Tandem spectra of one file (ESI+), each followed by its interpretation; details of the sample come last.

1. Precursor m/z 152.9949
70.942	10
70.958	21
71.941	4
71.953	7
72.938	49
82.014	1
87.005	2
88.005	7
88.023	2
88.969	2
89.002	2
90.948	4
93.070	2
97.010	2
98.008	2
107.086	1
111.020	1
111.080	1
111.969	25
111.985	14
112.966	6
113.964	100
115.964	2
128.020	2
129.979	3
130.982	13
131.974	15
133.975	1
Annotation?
Reads as inorganic or metal-containing ion. Observed at 16.7 min.

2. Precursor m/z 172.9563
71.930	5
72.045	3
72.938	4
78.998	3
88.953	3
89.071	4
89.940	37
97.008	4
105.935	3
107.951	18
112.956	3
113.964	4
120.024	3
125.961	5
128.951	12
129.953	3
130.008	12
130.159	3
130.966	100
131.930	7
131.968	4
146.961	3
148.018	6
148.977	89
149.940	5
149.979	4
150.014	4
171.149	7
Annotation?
Reads as inorganic or metal-containing ion. Observed at 16.7 min.

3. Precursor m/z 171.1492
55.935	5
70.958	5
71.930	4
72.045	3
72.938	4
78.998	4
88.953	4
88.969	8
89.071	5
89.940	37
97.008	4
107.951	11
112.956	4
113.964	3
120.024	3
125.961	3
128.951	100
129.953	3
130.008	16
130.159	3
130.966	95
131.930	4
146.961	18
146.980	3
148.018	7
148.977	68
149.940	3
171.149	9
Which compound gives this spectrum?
Tentative composition C9H19N2O+. The call may need more than this one scan. Some main peaks are unassigned, so the spectrum may be mixed. Observed at 16.6 min.

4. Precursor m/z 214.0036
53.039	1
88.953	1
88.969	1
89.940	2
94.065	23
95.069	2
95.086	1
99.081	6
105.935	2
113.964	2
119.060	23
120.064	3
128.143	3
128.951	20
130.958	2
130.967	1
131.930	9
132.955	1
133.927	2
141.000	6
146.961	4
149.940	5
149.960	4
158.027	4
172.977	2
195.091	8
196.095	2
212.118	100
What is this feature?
Unassigned. Observed at 16.8 min.

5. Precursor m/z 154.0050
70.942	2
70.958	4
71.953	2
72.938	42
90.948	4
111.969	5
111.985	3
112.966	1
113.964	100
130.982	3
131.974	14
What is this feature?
Reads as inorganic or metal-containing ion. Observed at 16.7 min.

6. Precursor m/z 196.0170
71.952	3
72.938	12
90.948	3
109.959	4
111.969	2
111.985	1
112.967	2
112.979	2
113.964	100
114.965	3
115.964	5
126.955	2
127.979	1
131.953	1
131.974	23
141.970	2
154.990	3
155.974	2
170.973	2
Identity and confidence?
Reads as inorganic or metal-containing ion. Observed at 16.7 min.

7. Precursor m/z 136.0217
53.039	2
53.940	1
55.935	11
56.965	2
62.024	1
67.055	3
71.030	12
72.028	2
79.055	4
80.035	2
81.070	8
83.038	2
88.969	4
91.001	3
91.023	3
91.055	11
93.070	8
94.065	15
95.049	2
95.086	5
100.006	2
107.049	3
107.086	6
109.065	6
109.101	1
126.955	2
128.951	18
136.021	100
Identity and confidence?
Reads as inorganic or metal-containing ion. A better scan would help confirm this. Observed at 16.7 min.

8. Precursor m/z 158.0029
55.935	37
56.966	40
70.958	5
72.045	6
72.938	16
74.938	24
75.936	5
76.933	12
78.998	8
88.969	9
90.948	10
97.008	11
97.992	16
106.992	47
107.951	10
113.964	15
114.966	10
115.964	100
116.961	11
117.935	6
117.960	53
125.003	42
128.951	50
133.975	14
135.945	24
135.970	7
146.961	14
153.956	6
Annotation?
Reads as inorganic or metal-containing ion. Observed at 16.7 min.

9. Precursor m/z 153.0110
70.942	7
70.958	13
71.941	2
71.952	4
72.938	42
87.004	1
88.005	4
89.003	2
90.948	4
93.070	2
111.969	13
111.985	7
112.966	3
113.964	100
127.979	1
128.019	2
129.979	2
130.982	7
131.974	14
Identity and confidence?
Reads as inorganic or metal-containing ion. Observed at 16.6 min.

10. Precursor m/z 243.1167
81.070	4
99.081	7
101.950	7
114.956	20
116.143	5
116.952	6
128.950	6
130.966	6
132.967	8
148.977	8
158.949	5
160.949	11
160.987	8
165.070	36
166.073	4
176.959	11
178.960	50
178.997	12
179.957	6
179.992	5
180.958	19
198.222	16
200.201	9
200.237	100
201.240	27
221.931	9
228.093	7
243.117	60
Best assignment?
Ion formula C19H15+; adduct and structure open. A better scan would help confirm this. Some main peaks are unassigned, so the spectrum may be mixed. Observed at 16.6 min.

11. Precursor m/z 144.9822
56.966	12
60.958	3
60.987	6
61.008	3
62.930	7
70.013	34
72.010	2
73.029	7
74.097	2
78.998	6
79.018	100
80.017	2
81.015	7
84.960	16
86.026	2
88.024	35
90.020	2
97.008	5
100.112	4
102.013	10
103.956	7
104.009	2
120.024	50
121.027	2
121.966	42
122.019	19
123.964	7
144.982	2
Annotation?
Losses from the precursor: C2H4O2 to 84.960. Observed at 16.8 min.

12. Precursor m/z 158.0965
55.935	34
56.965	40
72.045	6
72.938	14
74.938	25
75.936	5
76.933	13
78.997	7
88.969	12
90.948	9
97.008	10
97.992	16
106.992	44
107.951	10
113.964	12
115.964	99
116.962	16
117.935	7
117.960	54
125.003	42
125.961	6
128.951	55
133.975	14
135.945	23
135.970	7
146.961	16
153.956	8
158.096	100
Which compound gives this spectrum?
Reads as inorganic or metal-containing ion. A better scan would help confirm this. Observed at 16.8 min.

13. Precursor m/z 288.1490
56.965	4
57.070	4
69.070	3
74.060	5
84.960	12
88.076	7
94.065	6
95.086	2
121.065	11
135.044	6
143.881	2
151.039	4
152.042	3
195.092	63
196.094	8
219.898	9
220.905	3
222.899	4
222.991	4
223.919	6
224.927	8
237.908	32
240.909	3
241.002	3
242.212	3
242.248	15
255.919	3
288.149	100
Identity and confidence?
Likely formula C19H17N3 ([M+H]+, ion C19H18N3+). Observed at 16.7 min.

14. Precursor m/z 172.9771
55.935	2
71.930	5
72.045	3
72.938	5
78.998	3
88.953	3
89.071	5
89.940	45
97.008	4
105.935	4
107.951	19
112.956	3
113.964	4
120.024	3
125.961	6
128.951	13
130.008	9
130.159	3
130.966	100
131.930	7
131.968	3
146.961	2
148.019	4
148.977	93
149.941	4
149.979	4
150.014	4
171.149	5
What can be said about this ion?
Reads as inorganic or metal-containing ion. Observed at 16.7 min.

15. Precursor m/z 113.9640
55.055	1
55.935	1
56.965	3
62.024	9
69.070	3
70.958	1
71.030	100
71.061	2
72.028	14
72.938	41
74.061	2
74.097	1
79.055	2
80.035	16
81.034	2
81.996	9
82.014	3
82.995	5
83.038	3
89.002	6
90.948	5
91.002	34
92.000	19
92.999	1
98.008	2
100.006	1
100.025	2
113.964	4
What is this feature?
Likely iron adduct ion: FeC2H4NO+. A better scan would help confirm this. Observed at 16.7 min.

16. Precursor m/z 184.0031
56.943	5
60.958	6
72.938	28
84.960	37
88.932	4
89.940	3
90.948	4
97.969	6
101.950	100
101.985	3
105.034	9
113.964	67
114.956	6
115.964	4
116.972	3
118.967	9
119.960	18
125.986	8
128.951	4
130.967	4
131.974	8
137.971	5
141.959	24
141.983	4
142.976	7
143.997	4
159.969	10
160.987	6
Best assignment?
Reads as inorganic or metal-containing ion. Observed at 16.8 min.

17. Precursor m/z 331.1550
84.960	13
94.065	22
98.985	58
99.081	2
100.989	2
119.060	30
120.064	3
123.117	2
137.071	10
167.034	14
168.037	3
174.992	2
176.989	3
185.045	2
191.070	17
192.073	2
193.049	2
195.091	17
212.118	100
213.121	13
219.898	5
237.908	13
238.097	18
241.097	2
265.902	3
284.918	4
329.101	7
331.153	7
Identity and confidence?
Tentative composition C20H19N4O+. Class: Benzene and substituted derivatives. Observed at 16.7 min.
Ranked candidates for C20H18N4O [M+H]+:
  33% 1-(N,N'-diphenylcarbamimidoyl)-3-phenylurea, O=C(NC(=Nc1ccccc1)Nc1ccccc1)Nc1ccccc1
  67% none of these

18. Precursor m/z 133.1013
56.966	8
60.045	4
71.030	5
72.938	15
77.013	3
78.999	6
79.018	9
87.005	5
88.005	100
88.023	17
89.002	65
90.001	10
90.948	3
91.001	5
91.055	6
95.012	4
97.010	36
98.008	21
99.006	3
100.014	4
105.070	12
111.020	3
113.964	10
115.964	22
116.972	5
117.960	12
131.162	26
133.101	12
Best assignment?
Tentative composition C10H13+. The call may need more than this one scan. Some main peaks are unassigned, so the spectrum may be mixed. Observed at 16.7 min.

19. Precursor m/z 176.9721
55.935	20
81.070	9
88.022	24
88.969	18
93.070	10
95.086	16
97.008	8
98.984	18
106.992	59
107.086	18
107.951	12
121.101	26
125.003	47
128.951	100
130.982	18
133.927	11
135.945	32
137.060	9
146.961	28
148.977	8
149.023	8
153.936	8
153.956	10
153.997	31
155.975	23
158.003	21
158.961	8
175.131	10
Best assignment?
Losses from the precursor: CH2O to 146.961. Observed at 16.7 min.

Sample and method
Source: Nelumbo nucifera
Instrument: Q Exactive
Study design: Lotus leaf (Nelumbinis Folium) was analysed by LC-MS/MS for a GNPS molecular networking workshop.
Method: Q Exactive
Material: leaf
Title: Workshop molecular network
